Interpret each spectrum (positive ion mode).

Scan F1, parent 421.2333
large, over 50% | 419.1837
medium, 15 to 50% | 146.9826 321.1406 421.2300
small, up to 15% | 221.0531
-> Composition C18H39NaO7P+; not identified further. A better scan would help confirm this. Some main peaks are unassigned, so the spectrum may be mixed. RT = 439 s

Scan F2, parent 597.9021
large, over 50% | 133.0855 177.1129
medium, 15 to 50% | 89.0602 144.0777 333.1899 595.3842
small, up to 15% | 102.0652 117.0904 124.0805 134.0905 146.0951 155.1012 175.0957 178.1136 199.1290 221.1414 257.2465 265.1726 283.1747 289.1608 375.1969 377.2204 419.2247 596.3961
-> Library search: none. No confident formula. Low-mass fragments fit 102.0652 C3H8N3O+, 89.0602 C4H9O2+. Often a marker: 89.0602 (polyethylene glycol unit); isomers are possible. RT = 460 s

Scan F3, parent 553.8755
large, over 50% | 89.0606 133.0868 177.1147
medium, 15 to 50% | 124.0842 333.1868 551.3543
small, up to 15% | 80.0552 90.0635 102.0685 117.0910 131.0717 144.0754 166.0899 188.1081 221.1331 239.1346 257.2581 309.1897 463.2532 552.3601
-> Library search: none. No confident formula. Low-mass fragments fit 144.0754 C5H10N3O2+, 89.0606 C4H9O2+. Often a marker: 89.0606 (polyethylene glycol unit); isomers are possible. RT = 462 s

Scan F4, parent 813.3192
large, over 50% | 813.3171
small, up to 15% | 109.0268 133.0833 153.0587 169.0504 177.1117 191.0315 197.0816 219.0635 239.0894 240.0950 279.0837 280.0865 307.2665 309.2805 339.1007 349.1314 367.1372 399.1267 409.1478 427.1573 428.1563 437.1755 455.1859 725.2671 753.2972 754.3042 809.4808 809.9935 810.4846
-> C36H54NaO19+; most likely C36H54O19 as [M+Na]+. No structure assigned. Class: Organooxygen compounds. RT = 472 s

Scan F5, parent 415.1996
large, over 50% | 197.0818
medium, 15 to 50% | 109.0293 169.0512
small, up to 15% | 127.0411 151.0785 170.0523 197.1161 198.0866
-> Fragment formulas: 197.0818 C10H13O4+, 109.0293 C6H5O2+. Tentative composition C20H31O9+. RT = 500 s

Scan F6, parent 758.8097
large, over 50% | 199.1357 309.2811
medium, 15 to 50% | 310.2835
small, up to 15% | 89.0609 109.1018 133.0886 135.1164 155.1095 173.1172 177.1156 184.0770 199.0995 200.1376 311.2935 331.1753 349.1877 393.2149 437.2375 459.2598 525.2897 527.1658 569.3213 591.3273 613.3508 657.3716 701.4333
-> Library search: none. No confident formula. Low-mass fragments fit 109.1018 C8H13+, 89.0609 C4H9O2+. RT = 524 s

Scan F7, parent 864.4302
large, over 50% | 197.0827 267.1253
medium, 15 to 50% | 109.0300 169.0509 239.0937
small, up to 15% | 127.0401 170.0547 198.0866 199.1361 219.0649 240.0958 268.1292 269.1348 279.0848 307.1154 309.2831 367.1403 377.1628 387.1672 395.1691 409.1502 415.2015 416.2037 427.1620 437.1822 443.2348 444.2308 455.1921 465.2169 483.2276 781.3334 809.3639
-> Main product ions: 455.1921 C22H31O10+, 437.1822 C22H29O9+, 427.1620 C20H27O10+, 219.0649 C12H11O4+, 169.0509 C8H9O4+, 127.0401 C6H7O3+. Tentative composition C40H66NO19+. RT = 526 s

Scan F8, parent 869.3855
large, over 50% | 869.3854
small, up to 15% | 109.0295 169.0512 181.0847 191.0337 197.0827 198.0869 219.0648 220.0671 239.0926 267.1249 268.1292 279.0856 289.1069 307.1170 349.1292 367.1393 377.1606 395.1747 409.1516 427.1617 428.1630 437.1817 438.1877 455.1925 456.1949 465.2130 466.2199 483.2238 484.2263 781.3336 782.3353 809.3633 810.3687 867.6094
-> Fragment formulas: 427.1617 C20H27O10+, 267.1249 C14H19O5+, 219.0648 C12H11O4+, 109.0295 C6H5O2+. Composition C40H62NaO19+; not identified further. RT = 527 s

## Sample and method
Source given for the study: food fermentation metagenome
MS platform: maXis
Preparation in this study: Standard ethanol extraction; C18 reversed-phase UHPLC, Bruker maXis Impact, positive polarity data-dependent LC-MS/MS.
Sample: dose: 14 uL injection; material: Yogurt_plain_NS_as_to_type_of_milk; food description: yogurt sample; oikos; Costco; method: maXis Impact, C18 RP-UHPLC, positive mode LC-MS/MS; extract: ethanol
Study: GFOP - Food - Plate4 fermented
Accession: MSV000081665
